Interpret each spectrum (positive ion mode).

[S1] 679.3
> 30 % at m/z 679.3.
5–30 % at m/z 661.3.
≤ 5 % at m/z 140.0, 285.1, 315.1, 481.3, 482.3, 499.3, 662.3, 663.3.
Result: Best ion formula, uncertain: C33H52NaO13+. Confidence 0.71. It comes off at 2.2 min.
Chance of each structure for C33H52O13 [M+Na]+: CC(O)(C(=O)C1CC1(CO)COC1OC(CO)C(O)C(O)C1O)C1C(O)CC2C3CC=C4CC(O)CC(O)C4(C)C3C(O)CC21C 11% | something else 89%

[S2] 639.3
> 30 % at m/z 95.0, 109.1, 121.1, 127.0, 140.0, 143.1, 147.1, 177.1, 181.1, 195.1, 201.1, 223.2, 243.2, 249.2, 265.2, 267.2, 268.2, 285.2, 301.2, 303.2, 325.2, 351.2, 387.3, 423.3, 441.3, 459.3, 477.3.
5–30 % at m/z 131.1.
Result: Composition C33H51O12+; not identified further. Confidence 0.90. It comes off at 2.3 min.
Chance of each structure for C33H52O13 [M+H-H2O]+: CC(O)(C(=O)C1CC1(CO)COC1OC(CO)C(O)C(O)C1O)C1C(O)CC2C3CC=C4CC(O)CC(O)C4(C)C3C(O)CC21C 30% | something else 70%

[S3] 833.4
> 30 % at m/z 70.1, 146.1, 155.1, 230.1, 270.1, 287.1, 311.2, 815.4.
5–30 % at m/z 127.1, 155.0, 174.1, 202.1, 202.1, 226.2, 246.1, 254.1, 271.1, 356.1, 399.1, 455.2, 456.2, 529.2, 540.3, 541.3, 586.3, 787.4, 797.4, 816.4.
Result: Best ion formula, uncertain: C41H53N8O11+. Confidence 0.53. It comes off at 2.8 min.

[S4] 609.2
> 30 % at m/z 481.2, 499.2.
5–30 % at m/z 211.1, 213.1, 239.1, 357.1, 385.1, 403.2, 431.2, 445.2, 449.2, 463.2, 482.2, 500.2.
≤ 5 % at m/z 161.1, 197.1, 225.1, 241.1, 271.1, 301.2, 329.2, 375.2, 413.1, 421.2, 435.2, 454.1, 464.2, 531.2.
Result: [M+Na]+ of C31H38O11; a weak lead is Baccatin III, CC(=O)OC1C(=O)C2(C)C(O)CC3OCC3(OC(C)=O)C2C(OC(=O)c2ccccc2)C2(O)CC(O)C(C)=C1C2(C)C or something close to it. A better scan would help confirm this. Confidence 0.65. It comes off at 2.9 min.
Chance of each structure for C31H38O11 [M+Na]+: Baccatin III, CC(=O)OC1C(=O)C2(C)C(O)CC3OCC3(OC(C)=O)C2C(OC(=O)c2ccccc2)C2(O)CC(O)C(C)=C1C2(C)C 39% | CC(=O)OC1CC2(O)C(OC(=O)c3ccccc3)C3C4(OC(C)=O)COC4CC(O)C3(C)C(=O)C(O)C(=C1C)C2(C)C 8% | CC(=O)OC12COC1CC(O)C1(C)C(=O)C(O)C3=C(C)C(O)CC(OC(C)=O)(C(OC(=O)c4ccccc4)C21)C3(C)C 4% | something else 49%

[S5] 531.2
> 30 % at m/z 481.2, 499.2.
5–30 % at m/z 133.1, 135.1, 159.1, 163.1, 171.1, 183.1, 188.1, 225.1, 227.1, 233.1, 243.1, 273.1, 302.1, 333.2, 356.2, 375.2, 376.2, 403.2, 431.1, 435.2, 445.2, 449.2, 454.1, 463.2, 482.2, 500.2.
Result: Best ion formula, uncertain: C28H35O10+. Confidence 0.80. It comes off at 3.0 min.
Chance of each structure for C28H34O10 [M+H]+: COC(=O)CC1C2(C)C3=C(C)C(C4=CC(O)OC4=O)CC3OC2C(O)C2C(C)(C(=O)OC)C=CC(=O)C21C 19% | COC(=O)CC1C2(C)C3=C(C)C(C4=CC(=O)OC4O)CC3OC2C(O)C2C(C)(C(=O)OC)C=CC(=O)C21C 16% | something else 65%

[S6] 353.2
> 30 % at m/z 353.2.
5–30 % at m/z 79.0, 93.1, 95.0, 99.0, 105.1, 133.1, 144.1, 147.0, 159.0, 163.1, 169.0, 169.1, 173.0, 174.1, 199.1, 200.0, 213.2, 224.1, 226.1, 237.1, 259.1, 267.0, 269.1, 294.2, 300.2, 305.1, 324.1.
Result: Best ion formula, uncertain: C18H34NaO5+. Another ion of the same compound would help confirm this. It comes off at 3.0 min.

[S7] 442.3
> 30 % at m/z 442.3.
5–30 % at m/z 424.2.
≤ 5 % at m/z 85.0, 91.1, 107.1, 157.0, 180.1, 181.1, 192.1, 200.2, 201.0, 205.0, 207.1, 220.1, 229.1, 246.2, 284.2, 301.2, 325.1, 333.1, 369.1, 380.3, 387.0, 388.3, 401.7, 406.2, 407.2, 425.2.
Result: C24H37NNaO5+; most likely C24H37NO5 as [M+Na]+. No structure assigned. Another ion of the same compound would help confirm this. Confidence 0.76. It comes off at 3.1 min.

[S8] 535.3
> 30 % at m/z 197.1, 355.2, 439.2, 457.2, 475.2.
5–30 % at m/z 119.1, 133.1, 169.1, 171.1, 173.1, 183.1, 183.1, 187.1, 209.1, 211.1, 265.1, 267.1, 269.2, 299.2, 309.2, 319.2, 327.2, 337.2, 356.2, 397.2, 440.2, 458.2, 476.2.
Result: [M+H]+ of C28H38O10; a weak lead is C=C1CC2C3(C)C(O)CC(=O)C(C)(C)C3C(O)C(OC(C)=O)C2(C)C2C(=O)OC(C)(C(=O)OC)C(=O)C12C or something close to it. Confidence 0.56. It comes off at 3.1 min.
Chance of each structure for C28H38O10 [M+H]+: C=C1CC2C3(C)C(O)CC(=O)C(C)(C)C3C(O)C(OC(C)=O)C2(C)C2C(=O)OC(C)(C(=O)OC)C(=O)C12C 32% | C=C1CC2C3(C)C(O)CC(=O)OC(C)(C)C3CC(OC(C)=O)C2(C)C2C(=O)OC(C)(C(=O)OC)C(=O)C12C (in silico) 7% | something else 61%

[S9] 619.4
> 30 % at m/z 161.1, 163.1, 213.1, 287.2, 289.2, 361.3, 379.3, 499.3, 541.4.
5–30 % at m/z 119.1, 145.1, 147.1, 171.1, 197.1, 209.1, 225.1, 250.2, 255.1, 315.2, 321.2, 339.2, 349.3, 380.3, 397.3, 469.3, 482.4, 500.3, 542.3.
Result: C35H55O9+; most likely C35H54O9 as [M+H]+. No structure assigned. Class: Steroids and steroid derivatives. A better scan would help confirm this. Confidence 0.76. It comes off at 3.4 min.
Chance of each structure: CC1CC2OC3(OC2C(C)(C)O)C1C1(C)CCC24CC25CCC(OC2OCC(O)C(O)C2O)C(C)(C)C5CC=C4C1(C)C3O as [M+H]+ 19% | CC1CC2OC3(OC2C(C)(C)O)C1C1(C)CC=C2C(CCC4C(C)(C)C(OC5OCC(O)C(O)C5O)CC5CC254)C1(C)C3O as [M+H]+ 7% | CC1CC2OC3(CC4(C)C5=CCC6C(C)(C)C(OC7OCC(O)C(O)C7O)CCC67CC57C(O)CC4(C)C13)OC2C(C)(C)O as [M+H]+ 6% | Cimiside A, CC1CC2OC3(OC2C(C)(C)O)C(O)C2(C)C4CCC5C(C)(C)C(OC6OCC(O)C(O)C6O)CCC56CC46CC(O)C2(C)C13 as [M+H-H2O]+ 4% | 12beta-Hydroxycimigenol 3-O-arabinopyranoside, CC1CC2OC3(OC2C(C)(C)O)C(O)C2(C)C4CCC5C(CCC(OC6OCC(O)C(O)C6O)C5(C)C)C45CC5C(O)C2(C)C13 as [M+H-H2O]+ 3% | something else 61%

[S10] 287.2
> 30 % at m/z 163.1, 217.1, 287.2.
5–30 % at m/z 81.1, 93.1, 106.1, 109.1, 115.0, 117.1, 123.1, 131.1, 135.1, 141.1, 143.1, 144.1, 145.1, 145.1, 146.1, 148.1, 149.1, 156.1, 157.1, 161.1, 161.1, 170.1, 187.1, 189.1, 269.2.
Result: Best ion formula, uncertain: C19H27O2+. Confidence 0.57. It comes off at 3.4 min.
Chance of each structure for C19H26O2 [M+H]+: 6-Dehydrotestosterone, CC12CCC(=O)C=C1C=CC1C2CCC2(C)C(O)CCC12 14% | CC(=O)c1cc(O)cc2c1CCC1C(C)(C)CCCC21C 4% | something else 82%

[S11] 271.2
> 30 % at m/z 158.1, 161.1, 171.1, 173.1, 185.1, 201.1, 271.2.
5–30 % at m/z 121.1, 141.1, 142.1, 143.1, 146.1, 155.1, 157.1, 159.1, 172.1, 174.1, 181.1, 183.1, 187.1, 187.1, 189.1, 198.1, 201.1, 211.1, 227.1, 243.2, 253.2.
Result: Best ion formula, uncertain: C18H23O2+. Confidence 0.85. It comes off at 3.5 min.
Chance of each structure for C18H22O2 [M+H]+: Trenbolone, CC12C=CC3=C4CCC(=O)C=C4CCC3C1CCC2O 16% | Dienedione, CC12CCC3=C4CCC(=O)C=C4CCC3C1CCC2=O 8% | something else 76%

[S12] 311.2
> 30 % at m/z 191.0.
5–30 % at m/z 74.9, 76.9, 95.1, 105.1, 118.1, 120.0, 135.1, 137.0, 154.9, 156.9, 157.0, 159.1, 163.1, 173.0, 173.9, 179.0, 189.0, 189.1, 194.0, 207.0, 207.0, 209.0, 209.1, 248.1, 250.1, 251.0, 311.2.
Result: Composition C18H24NaO3+; not identified further. Another ion of the same compound would help confirm this. It comes off at 3.5 min.

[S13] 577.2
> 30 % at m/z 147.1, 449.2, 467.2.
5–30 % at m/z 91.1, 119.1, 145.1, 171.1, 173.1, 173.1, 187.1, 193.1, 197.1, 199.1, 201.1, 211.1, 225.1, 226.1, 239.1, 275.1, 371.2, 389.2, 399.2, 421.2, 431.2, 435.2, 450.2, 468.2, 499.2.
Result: Best ion formula, uncertain: C31H38NaO9+. Another ion of the same compound would help confirm this. Confidence 0.52. It comes off at 3.6 min.

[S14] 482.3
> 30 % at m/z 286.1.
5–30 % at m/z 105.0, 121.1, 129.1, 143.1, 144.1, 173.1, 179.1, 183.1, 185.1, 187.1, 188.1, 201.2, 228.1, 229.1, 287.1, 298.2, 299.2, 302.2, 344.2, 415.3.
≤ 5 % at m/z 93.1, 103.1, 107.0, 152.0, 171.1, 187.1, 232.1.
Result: Best ion formula, uncertain: C28H36NO6+. Another ion of the same compound would help confirm this. Confidence 0.56. It comes off at 3.8 min.

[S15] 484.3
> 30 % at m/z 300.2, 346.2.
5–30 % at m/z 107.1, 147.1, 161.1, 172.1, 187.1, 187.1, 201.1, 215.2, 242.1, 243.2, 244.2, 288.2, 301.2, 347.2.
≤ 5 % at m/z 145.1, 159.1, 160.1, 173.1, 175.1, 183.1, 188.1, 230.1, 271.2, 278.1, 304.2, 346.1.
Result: C28H38NO6+; most likely C28H37NO6 as [M+H]+. No structure assigned. Confidence 0.82. It comes off at 3.8 min.

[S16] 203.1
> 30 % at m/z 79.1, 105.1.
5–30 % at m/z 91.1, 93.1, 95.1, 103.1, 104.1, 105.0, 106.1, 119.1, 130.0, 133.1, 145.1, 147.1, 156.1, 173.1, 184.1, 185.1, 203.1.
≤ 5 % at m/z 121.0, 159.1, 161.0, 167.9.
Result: Best ion formula, uncertain: C14H19O+. Confidence 0.51. It comes off at 3.9 min.

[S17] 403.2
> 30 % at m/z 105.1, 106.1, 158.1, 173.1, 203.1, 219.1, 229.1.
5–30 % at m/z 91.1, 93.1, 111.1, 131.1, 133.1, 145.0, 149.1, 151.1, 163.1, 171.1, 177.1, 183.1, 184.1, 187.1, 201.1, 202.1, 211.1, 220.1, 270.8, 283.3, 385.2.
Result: Tentatively Ustusoic acid B, CC=CC=CC=CC(=O)OC1C=C(C=O)C(O)(C(=O)O)C2(C)CCCC(C)(C)C12 (C23H30O6, [M+H]+). Confidence 0.55. It comes off at 3.9 min.
Chance of each structure: Ustusoic acid B, CC=CC=CC=CC(=O)OC1C=C(C=O)C(O)(C(=O)O)C2(C)CCCC(C)(C)C12 as [M+H]+ 55% | Calidoustene C, CC=CC=CC=CC(=O)OC1C=C2C(=O)OC(O)C2(O)C2(C)CCCC(C)(C)C12 as [M+H]+ 11% | 6'-Hydroxyustusolate C, CC(O)C(O)C=CC=CC(=O)OC1C=C2COC(=O)C2(O)C2(C)CCCC(C)(C)C12 as [M+H-H2O]+ 7% | something else 27%

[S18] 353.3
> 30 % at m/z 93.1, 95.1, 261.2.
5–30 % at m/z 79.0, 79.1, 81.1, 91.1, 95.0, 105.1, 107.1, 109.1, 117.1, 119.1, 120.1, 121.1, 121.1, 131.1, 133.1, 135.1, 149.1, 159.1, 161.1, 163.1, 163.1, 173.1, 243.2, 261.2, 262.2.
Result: Likely the lipid MG 18:3 (C21H36O4, [M+H]+). Confidence 0.88. It comes off at 4.2 min.

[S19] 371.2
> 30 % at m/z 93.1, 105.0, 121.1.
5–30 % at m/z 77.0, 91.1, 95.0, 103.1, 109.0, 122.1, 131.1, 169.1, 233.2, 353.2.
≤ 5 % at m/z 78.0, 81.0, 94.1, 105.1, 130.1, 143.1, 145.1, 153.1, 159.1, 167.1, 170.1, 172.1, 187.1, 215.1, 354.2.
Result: Best ion formula, uncertain: C23H31O4+. Confidence 0.57. It comes off at 4.3 min.

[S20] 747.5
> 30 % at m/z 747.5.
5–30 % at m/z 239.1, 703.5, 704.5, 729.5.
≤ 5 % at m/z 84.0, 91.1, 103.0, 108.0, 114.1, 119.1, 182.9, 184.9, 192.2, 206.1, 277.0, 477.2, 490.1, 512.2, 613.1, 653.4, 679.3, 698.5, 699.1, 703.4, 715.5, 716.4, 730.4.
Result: Best ion formula, uncertain: C40H68NaO11+. A better scan would help confirm this. It comes off at 5.4 min.

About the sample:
MS platform: Maxis II HD Bruker q-TOF
Study design: A library of pure natural product standards isolated from various species was analyzed by untargeted LC-MS/MS in positive ion mode to build spectral libraries. of 96-well plates were pooled by column, and blank runs are included.
Run type: standard
Dataset: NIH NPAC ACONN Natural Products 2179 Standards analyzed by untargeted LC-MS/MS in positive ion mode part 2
